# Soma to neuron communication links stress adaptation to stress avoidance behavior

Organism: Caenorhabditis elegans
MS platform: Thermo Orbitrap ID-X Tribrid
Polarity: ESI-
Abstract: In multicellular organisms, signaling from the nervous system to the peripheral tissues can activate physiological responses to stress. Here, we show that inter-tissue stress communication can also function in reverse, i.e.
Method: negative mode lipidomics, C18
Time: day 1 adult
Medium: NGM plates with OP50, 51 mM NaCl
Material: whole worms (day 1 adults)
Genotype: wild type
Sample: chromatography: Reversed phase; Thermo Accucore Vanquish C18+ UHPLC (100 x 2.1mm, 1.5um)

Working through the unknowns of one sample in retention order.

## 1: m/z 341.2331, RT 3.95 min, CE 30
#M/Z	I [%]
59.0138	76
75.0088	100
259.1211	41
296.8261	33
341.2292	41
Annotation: Tentative composition C19H33O5-. The spectrum may be mixed.
Fragment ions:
341.2292 C19H33O5- (precursor)
75.0088 C2H3O3-
59.0138 C2H3O2-

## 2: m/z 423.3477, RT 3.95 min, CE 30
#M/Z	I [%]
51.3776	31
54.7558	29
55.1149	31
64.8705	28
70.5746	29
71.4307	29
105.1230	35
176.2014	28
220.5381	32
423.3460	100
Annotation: Tentative composition C26H47O4-. This ion alone may not settle the call. Much of the strong signal is not assigned to this ion. The spectrum may be mixed.

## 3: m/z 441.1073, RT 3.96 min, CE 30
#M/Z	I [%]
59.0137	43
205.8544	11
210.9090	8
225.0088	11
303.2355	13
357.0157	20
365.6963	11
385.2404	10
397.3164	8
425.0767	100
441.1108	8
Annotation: Tentative formulas, best first: C17H21N4O8S- 0.13. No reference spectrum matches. The spectrum may be mixed.

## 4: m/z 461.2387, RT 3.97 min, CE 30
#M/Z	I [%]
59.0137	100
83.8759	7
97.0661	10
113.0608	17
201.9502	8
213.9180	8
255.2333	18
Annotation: Ion formula C22H37O10-; adduct and structure open. A better scan would help confirm this. The spectrum may be mixed.
Fragment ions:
255.2333 C16H31O2-
113.0608 C6H9O2-
97.0661 C6H9O-
59.0137 C2H3O2-

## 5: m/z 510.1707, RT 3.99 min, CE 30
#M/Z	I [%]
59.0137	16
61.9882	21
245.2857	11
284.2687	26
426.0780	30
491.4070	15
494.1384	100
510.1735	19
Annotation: Tentative formulas, best first: C34H24NO4- 0.72. Under C34H24NO4-: peaks explained: 494.1384 C33H20NO4-, 59.0137 C2H3O2-. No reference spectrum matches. The spectrum may be mixed.

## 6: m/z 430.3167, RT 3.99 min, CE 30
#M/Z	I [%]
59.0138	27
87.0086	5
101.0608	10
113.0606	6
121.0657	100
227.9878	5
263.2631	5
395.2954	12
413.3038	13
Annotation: Formula: undetermined. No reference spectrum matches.

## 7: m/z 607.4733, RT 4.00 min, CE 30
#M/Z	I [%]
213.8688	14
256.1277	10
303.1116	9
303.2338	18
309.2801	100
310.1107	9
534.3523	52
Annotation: Tentative composition C40H63O4-. A better scan would help confirm this. The spectrum may be mixed.
Fragment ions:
309.2801 C20H37O2-
303.2338 C20H31O2-

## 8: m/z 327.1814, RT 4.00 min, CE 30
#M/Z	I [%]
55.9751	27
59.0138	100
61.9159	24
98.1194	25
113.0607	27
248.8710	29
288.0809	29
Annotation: Ion formula C17H27O6-; adduct and structure open. A better scan would help confirm this. The spectrum may be mixed.

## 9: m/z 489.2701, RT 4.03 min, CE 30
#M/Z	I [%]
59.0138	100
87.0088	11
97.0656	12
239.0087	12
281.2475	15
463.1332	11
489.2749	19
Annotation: Formula: undetermined. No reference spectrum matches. The spectrum may be mixed.

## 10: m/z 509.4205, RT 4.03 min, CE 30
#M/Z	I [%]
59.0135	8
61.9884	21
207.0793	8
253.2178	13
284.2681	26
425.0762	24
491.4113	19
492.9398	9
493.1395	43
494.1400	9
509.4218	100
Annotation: Precursor loses H2O to 491.4113. Formula: undetermined. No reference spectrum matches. The spectrum may be mixed.

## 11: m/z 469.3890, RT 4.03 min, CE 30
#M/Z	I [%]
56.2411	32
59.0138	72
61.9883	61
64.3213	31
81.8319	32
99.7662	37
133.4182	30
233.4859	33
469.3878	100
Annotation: Tentative composition C28H53O5-. A better scan would help confirm this. Much of the strong signal is not assigned to this ion. The spectrum may be mixed.

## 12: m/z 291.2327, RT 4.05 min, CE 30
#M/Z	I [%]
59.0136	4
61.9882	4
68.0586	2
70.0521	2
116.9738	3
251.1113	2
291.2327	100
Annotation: Ion formula C19H31O2-; adduct and structure open. A better scan would help confirm this.

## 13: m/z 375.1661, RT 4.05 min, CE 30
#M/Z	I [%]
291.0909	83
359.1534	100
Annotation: Tentative composition C17H27O9-. This ion alone may not settle the call. Much of the strong signal is not assigned to this ion. The spectrum may be mixed.

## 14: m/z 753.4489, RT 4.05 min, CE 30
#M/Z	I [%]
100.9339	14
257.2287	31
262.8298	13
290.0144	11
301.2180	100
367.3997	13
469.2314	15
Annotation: Likely CCC=CCC=CCC=CCC=CCC=CCCCC(=O)OCC(COP(=O)(O)OC)OC(=O)CCCC=CCC=CCC=CCC=CCC=CCC or a close isomer (C44H67O8P, [M-H]-). A better scan would help confirm this.
Ranked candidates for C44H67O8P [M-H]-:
CCC=CCC=CCC=CCC=CCC=CCCCC(=O)OCC(COP(=O)(O)OC)OC(=O)CCCC=CCC=CCC=CCC=CCC=CCC: 0.32
other: 0.68
Fragment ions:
301.2180 C20H29O2-

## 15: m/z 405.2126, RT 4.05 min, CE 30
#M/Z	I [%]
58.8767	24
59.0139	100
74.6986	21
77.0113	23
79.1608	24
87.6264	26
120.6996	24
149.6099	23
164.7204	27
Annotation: Tentative composition C19H33O9-. A better scan would help confirm this. Much of the strong signal is not assigned to this ion. The spectrum may be mixed.

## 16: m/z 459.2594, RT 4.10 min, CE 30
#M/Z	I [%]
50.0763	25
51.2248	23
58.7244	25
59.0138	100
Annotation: Tentative composition C23H39O9-. This ion alone may not settle the call. The spectrum may be mixed.
Fragment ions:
59.0138 C2H3O2-

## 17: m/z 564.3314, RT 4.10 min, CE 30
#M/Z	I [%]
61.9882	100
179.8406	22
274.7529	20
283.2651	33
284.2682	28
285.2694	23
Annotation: Ion formula C27H51NO9P-; adduct and structure open. A better scan would help confirm this.
Fragment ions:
283.2651 C18H35O2-

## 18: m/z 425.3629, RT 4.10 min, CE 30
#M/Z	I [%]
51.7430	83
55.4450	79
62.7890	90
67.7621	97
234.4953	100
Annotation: Ion formula C26H49O4-; adduct and structure open. A better scan would help confirm this. Much of the strong signal is not assigned to this ion.

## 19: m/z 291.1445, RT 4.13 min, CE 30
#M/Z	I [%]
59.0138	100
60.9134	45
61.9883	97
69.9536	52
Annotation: Tentative composition C13H23O7-. The spectrum may be mixed.

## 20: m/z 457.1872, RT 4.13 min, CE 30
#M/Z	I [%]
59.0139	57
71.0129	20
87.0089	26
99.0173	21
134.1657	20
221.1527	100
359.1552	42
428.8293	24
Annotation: Formula: undetermined. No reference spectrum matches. The spectrum may be mixed.

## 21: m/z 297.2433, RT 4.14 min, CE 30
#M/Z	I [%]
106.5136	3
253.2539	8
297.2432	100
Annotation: Ion formula C18H33O3-; adduct and structure open. A better scan would help confirm this.
Ranked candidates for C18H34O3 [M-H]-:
3-pentadecyloxirane-2-carboxylic acid, CCCCCCCCCCCCCCCC1OC1C(=O)O: 0.24
other: 0.76
Fragment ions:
297.2432 C18H33O3- (precursor)
253.2539 C17H33O-

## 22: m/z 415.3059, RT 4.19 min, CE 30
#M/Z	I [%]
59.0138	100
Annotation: Ion formula C23H43O6-; adduct and structure open.
Fragment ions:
59.0138 C2H3O2-
